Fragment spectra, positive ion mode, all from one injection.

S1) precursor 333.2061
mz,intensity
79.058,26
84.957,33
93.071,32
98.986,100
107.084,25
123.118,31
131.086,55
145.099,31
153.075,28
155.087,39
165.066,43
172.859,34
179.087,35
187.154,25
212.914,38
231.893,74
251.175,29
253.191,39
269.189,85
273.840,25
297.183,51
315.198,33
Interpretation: Fragments with one fitting formula: 131.086 C10H11+. Observed at 22.4 min.

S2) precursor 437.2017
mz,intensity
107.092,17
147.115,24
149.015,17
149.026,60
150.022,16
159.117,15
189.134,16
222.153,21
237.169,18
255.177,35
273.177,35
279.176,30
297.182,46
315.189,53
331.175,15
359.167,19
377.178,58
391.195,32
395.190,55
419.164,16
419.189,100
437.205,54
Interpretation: Fragments with one fitting formula: 159.117 C12H15+. Observed at 22.4 min.

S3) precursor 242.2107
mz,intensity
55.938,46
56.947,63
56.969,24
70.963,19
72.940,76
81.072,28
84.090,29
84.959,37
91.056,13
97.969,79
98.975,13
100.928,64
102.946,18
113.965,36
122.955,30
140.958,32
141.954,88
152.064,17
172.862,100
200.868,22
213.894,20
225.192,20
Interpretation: Tentative composition C14H28NO2+. Much of the strong signal is not assigned to this ion. Observed at 22.5 min.

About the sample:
Source given for the study: vinegar
Acquired on: Agilent 5977B,  TripleTOF5600
Material: commercial vinegar
Dataset: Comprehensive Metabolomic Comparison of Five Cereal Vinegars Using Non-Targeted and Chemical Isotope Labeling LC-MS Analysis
